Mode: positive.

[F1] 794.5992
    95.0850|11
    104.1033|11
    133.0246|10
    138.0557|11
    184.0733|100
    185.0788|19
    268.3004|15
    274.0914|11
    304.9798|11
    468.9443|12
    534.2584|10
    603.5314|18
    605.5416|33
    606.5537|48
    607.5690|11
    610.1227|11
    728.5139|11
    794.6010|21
C46H85NO7P+; most likely C46H84NO7P as [M+H]+. No structure assigned. A better scan would help confirm this. Eluted at 473 s.
Peak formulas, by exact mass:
- 794.6010 C46H85NO7P+ precursor
- 603.5314 C39H71O4+ (loss of C7H14NO3P)
- 268.3004 C18H38N+
- 138.0557 C7H8NO2+
- 95.0850 C7H11+

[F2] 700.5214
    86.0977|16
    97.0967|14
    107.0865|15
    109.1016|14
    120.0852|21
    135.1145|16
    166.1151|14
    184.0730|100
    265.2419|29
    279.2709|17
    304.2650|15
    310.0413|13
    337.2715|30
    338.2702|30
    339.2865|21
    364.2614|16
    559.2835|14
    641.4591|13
Tentative composition C39H75NO7P+. A better scan would help confirm this. Eluted at 477 s.

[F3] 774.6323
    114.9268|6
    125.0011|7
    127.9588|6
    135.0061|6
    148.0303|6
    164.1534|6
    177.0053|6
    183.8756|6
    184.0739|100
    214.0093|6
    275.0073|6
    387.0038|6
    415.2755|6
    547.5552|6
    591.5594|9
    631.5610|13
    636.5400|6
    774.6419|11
Likely the lipid PC O-36:1 (C44H88NO7P, [M+H]+). Eluted at 484 s.

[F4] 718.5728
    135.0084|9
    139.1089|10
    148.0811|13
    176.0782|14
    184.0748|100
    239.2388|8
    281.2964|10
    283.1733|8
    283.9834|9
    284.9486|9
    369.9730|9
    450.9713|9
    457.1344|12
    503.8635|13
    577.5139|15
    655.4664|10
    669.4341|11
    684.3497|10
Likely the lipid PC O-32:1 (C40H80NO7P, [M+H]+). Eluted at 492 s.

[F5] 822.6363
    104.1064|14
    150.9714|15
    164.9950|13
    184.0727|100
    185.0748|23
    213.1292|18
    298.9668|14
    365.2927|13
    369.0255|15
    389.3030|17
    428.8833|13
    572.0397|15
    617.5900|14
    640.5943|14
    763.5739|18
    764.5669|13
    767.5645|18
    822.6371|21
Likely the lipid PC O-40:5 (C48H88NO7P, [M+H]+). Eluted at 494 s.

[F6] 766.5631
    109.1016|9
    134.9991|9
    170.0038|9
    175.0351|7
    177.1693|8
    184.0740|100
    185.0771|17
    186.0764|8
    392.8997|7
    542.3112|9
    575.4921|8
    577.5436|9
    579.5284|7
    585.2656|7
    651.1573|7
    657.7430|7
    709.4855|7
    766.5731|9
Tentative composition C40H81NO10P+. A better scan would help confirm this. Eluted at 496 s.
Peak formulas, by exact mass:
- 542.3112 C24H49NO10P+
- 109.1016 C8H13+

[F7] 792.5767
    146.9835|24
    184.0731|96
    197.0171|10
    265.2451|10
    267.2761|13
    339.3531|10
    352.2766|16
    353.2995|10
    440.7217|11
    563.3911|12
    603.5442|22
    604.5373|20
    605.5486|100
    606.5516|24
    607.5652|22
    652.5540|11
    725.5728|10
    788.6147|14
C42H83NO10P+; most likely C42H82NO10P as [M+H]+. No structure assigned. Likely class: Glycerophospholipids. Eluted at 502 s.
Peak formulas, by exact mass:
- 652.5540 C39H74NO6+ (loss of C3H9O4P)
- 607.5652 C39H75O4+ (loss of C3H8NO6P)
- 605.5486 C39H73O4+ (loss of C3H10NO6P)
- 603.5442 C36H76O4P+ (loss of C6H7NO6)
- 146.9835 C4H4O4P+

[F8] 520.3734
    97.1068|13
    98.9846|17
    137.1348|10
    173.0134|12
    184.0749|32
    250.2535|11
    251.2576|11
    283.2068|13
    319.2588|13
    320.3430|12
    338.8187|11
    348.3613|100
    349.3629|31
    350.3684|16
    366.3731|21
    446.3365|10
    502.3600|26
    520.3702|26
Tentatively the lipid LPE O-22:2 (C27H54NO6P, [M+H]+). A better scan would help confirm this. Eluted at 503 s.
Peak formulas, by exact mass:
- 520.3702 C27H55NO6P+ precursor
- 446.3365 C24H49NO4P+ (loss of C3H6O2)
- 366.3731 C24H48NO+ (loss of C3H7O5P)
- 348.3613 C24H46N+ (loss of C3H9O6P)
- 283.2068 C20H27O+
- 250.2535 C17H32N+
- 98.9846 H4O4P+

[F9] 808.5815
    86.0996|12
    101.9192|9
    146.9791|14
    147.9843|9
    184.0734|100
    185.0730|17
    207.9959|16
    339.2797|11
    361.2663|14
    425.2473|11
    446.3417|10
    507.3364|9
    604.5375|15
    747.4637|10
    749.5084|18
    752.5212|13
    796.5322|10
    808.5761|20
Likely the lipid PC 38:5 (C46H82NO8P, [M+H]+). Eluted at 504 s.
Peak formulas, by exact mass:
- 808.5761 C46H83NO8P+ precursor
- 752.5212 C42H75NO8P+ (loss of C4H8)
- 749.5084 C43H74O8P+ (loss of C3H9N)
- 446.3417 C24H49NO4P+

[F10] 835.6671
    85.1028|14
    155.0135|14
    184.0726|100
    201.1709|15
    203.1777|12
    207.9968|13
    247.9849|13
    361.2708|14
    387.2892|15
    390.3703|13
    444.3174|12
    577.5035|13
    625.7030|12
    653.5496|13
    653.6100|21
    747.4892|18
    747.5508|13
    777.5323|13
Tentatively the lipid SM 44:4;O3 (C49H93N2O7P, [M+H-H2O]+). Eluted at 510 s.

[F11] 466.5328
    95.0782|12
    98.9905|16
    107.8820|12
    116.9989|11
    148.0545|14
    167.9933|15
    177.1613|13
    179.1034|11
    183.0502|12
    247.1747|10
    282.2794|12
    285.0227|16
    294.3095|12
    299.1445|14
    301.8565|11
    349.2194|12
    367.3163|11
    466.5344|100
Tentative composition C32H68N+. A better scan would help confirm this. Much of the strong signal is not assigned to this ion. Eluted at 511 s.

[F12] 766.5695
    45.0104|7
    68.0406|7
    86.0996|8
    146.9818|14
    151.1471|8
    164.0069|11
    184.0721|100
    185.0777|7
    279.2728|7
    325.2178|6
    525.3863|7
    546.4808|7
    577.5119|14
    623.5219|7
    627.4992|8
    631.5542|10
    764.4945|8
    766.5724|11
Tentative composition C44H81NO7P+. Likely class: Glycerophospholipids. Eluted at 517 s.
Peak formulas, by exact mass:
- 766.5724 C44H81NO7P+ precursor
- 325.2178 C22H29O2+
- 151.1471 C11H19+

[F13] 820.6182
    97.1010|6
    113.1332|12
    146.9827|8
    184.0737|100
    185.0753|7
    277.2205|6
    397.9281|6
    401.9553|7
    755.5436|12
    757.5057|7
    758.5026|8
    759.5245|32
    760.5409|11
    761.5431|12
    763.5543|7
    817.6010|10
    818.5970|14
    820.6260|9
Likely the lipid PC O-40:6 (C48H86NO7P, [M+H]+). A better scan would help confirm this. Eluted at 540 s.
Peak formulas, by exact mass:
- 820.6260 C48H87NO7P+ precursor
- 761.5431 C45H78O7P+ (loss of C3H9N)
- 760.5409 C45H77O7P+•
- 113.1332 C8H17+
- 97.1010 C7H13+

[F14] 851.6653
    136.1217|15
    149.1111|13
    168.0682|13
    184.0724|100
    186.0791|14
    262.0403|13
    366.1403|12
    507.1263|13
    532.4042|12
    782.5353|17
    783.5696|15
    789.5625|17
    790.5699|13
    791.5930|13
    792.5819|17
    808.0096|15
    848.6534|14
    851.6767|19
Tentative composition C50H93NO7P+. The selected precursor is its M+1 isotope peak. Eluted at 541 s.

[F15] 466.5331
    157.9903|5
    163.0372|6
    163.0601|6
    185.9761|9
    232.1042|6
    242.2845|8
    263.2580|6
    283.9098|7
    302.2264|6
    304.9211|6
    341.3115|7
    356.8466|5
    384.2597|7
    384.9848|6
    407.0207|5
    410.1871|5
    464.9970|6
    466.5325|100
Tentative composition C32H68N+. Eluted at 542 s.

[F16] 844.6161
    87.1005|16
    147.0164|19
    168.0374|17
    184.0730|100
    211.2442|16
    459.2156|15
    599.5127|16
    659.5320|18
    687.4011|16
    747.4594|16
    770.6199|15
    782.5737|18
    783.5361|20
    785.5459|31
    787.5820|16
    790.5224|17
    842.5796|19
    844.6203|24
Tentative composition C48H88NNaO7P+. Another ion of the same compound would help confirm this. Eluted at 543 s.

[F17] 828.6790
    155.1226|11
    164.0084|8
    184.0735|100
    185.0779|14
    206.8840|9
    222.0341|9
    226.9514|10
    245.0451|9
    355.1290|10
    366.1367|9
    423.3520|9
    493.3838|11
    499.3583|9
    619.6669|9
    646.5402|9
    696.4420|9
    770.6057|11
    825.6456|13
Likely the lipid PC O-40:2 (C48H94NO7P, [M+H]+). A better scan would help confirm this. Eluted at 550 s.
Peak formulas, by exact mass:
- 770.6057 C44H85NO7P+ (loss of C4H10)

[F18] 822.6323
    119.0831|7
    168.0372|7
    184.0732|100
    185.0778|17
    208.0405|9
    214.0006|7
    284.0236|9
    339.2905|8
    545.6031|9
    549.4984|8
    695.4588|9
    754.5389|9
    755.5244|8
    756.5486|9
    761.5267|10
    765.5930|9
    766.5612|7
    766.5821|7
Tentatively the lipid PC O-40:5 (C48H88NO7P, [M+H]+). A better scan would help confirm this. Eluted at 556 s.
Peak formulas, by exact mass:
- 549.4984 C32H70O4P+
- 545.6031 C39H77+
- 339.2905 C21H39O3+

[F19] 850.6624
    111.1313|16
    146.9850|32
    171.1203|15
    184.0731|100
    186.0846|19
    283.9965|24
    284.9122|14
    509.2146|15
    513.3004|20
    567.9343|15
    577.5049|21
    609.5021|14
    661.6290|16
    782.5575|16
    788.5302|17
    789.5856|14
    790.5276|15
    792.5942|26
Tentative composition C50H93NO7P+. A better scan would help confirm this. Eluted at 561 s.

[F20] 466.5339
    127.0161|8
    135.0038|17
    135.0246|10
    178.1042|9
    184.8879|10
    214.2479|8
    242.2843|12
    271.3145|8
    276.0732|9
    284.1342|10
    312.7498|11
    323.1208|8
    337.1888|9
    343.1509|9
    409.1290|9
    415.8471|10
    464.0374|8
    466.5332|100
Tentative composition C32H68N+. Eluted at 573 s.

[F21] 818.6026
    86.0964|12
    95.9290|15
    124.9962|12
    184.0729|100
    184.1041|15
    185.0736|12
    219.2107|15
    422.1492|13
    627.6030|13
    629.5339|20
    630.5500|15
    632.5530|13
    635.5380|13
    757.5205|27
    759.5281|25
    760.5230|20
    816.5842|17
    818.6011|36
Tentative composition C48H85NO7P+. A better scan would help confirm this. Eluted at 577 s.
Peak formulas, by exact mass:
- 818.6011 C48H85NO7P+ precursor
- 760.5230 C44H75NO7P+ (loss of C4H10)
- 759.5281 C45H76O7P+ (loss of C3H9N)
- 219.2107 C16H27+
- 86.0964 C5H12N+

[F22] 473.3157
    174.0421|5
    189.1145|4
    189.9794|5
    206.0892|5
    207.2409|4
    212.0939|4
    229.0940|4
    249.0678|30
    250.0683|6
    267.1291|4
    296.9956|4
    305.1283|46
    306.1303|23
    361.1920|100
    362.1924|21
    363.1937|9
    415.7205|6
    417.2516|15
Tentative composition C31H41N2O2+. Another ion of the same compound would help confirm this. Eluted at 584 s.
Peak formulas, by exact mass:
- 417.2516 C27H33N2O2+ (loss of C4H8)
- 361.1920 C23H25N2O2+ (loss of C8H16)
- 305.1283 C19H17N2O2+ (loss of C12H24)

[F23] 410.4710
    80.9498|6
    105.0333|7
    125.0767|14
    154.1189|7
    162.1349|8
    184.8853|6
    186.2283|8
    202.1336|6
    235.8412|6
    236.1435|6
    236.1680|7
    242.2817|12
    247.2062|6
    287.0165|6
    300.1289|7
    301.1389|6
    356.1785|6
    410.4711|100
Tentative composition C28H60N+. Eluted at 590 s.

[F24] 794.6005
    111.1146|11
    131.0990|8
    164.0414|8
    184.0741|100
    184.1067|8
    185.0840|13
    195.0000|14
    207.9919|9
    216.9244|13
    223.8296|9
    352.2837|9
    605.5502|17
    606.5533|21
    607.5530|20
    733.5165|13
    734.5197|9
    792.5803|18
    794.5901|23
Tentatively the lipid PC O-38:5 (C46H84NO7P, [M+H]+). A better scan would help confirm this. Eluted at 598 s.
Peak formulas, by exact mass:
- 605.5502 C39H73O4+ (loss of C7H12NO3P)
- 352.2837 C21H38NO3+
- 185.0840 C12H11NO+•

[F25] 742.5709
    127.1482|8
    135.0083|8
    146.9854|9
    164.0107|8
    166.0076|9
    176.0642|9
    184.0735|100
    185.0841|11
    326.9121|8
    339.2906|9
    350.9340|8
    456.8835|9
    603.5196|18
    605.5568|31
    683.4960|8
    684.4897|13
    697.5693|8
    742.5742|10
Tentatively the lipid PC O-34:3 (C42H80NO7P, [M+H]+). A better scan would help confirm this. Eluted at 618 s.
Peak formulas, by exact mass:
- 742.5742 C42H81NO7P+ precursor
- 683.4960 C39H72O7P+ (loss of C3H9N)
- 339.2906 C21H39O3+
- 185.0841 C12H11NO+•
- 164.0107 C4H7NO4P+
- 127.1482 C9H19+

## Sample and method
Source: Homo sapiens
MS platform: maXis
Method: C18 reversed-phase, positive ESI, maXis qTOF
Material: sputum
Study: Cross Sectional CF Sputum Samples
Keywords: cystic fibrosis, sputum
Repository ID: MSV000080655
